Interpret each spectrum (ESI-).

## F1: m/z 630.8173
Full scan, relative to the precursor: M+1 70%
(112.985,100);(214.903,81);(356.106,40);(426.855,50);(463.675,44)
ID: Reads as inorganic or metal-containing ion. RT = 24 s Collision energy 25.

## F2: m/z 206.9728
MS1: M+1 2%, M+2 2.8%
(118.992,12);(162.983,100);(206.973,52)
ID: Reads as inorganic or metal-containing ion. A better scan would help confirm this. RT = 25 s Collision energy 25.

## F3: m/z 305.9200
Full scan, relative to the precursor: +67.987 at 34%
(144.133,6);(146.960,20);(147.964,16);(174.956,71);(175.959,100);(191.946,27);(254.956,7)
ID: Reads as inorganic or metal-containing ion. RT = 24 s Collision energy 25.

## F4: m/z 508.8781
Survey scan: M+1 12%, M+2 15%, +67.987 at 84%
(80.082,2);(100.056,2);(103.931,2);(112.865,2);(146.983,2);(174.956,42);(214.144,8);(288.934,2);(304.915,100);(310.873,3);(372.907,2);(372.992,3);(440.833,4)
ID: Reads as inorganic or metal-containing ion. RT = 25 s Collision energy 25.

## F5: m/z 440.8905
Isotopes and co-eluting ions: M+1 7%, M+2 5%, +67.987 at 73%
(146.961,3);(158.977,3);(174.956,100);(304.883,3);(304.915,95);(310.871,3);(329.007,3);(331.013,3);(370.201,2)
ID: Reads as inorganic or metal-containing ion. A better scan would help confirm this. RT = 16 s Collision energy 25.

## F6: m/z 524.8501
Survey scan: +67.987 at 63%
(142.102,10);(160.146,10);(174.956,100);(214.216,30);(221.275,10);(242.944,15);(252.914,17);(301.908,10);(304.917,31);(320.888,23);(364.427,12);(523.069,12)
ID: Reads as inorganic or metal-containing ion. RT = 22 s Collision energy 25.

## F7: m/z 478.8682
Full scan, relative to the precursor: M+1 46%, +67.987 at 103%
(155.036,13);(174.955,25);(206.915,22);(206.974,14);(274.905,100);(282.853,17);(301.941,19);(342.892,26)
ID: Reads as inorganic or metal-containing ion. RT = 25 s Collision energy 25.

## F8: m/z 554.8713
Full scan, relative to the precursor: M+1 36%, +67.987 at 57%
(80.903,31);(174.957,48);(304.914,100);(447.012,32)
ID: Reads as inorganic or metal-containing ion. RT = 22 s Collision energy 25.

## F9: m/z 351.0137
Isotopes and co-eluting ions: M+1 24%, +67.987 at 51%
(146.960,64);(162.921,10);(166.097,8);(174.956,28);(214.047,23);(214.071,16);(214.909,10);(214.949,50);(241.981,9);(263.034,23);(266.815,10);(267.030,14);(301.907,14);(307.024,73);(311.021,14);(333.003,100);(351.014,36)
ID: The ion is C16H8NaO8-. Another ion of the same compound would help confirm this. RT = 23 s Collision energy 25.

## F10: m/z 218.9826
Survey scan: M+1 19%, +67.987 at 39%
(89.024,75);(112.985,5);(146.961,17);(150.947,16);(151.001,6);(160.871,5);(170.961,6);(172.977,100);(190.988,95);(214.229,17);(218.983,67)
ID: Reads as inorganic or metal-containing ion. RT = 16 s Collision energy 25.

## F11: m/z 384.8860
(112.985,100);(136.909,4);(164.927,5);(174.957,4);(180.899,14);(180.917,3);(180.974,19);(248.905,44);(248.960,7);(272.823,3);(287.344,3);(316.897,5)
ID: Reads as inorganic or metal-containing ion. The spectrum may be mixed. RT = 17 s Collision energy 25.

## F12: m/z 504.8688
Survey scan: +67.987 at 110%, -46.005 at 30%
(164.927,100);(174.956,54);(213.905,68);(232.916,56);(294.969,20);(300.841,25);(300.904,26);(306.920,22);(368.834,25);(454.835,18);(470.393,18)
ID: Reads as inorganic or metal-containing ion. RT = 18 s Collision energy 25.

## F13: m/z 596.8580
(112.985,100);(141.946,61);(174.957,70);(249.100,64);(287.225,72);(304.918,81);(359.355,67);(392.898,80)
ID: Reads as inorganic or metal-containing ion. RT = 25 s Collision energy 25.

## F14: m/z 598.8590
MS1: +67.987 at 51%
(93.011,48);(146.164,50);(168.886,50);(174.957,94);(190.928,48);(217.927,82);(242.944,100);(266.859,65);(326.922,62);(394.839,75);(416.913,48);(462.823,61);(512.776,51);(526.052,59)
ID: Reads as inorganic or metal-containing ion. RT = 16 s Collision energy 25.

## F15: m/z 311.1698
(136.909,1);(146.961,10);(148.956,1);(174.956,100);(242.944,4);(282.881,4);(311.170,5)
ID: Tentative composition C17H27O3S-. The call may need more than this one scan. Much of the strong signal is not assigned to this ion. The spectrum may be mixed. RT = 25 s Collision energy 25.

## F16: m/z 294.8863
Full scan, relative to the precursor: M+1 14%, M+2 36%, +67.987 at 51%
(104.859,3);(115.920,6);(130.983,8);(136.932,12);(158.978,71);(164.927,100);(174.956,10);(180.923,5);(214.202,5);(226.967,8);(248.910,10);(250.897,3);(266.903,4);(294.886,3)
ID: Reads as inorganic or metal-containing ion. RT = 18 s Collision energy 25.

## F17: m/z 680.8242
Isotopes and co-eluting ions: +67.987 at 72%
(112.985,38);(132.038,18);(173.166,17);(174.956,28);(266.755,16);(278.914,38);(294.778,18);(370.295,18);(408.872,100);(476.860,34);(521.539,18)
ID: Reads as inorganic or metal-containing ion. RT = 24 s Collision energy 25.

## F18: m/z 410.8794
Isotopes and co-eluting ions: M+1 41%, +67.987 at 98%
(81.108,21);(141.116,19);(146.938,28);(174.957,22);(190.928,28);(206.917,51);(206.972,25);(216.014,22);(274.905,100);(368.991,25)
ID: Reads as inorganic or metal-containing ion. RT = 15 s Collision energy 25.

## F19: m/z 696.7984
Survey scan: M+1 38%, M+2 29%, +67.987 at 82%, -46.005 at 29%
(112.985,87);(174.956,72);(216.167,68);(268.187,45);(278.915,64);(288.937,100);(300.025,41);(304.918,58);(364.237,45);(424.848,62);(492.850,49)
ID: Reads as inorganic or metal-containing ion. RT = 24 s Collision energy 25.

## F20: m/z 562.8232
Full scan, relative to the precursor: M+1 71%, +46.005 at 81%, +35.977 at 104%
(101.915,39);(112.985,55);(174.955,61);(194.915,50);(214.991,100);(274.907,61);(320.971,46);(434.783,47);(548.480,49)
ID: Reads as inorganic or metal-containing ion. RT = 19 s Collision energy 25.

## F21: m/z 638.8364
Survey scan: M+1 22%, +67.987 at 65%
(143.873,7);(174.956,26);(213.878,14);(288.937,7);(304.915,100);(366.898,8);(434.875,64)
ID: Reads as inorganic or metal-containing ion. RT = 20 s Collision energy 25.

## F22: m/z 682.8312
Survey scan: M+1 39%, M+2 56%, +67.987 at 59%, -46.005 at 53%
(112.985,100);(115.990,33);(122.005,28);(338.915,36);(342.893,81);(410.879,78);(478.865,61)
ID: Reads as inorganic or metal-containing ion. RT = 17 s Collision energy 25.

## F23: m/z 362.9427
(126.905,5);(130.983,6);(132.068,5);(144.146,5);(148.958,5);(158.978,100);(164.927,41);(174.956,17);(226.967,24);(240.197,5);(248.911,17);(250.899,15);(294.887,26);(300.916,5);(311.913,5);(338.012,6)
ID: Reads as inorganic or metal-containing ion. The spectrum may be mixed. RT = 19 s Collision energy 25.

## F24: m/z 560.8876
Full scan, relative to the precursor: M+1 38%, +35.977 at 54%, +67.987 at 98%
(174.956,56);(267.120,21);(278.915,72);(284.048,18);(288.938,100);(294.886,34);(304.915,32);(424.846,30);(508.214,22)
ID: Reads as inorganic or metal-containing ion. RT = 18 s Collision energy 25.

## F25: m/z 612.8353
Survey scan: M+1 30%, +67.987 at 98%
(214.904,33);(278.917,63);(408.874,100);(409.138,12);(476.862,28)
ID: Reads as inorganic or metal-containing ion. RT = 15 s Collision energy 25.

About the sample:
Organism or sample type: Homo sapiens
MS platform: ABI Sciex 6600 TripleTOF
Sample metadata: genotype: circLARP2 knockout; strain: PLC/PRF/5 (PLC) hepatocellular carcinoma cell line; material: Cultured cells; chromatography: HILIC; ACQUITY UPLC BEH Amide (100 x 2.1mm,1.7um)
Study: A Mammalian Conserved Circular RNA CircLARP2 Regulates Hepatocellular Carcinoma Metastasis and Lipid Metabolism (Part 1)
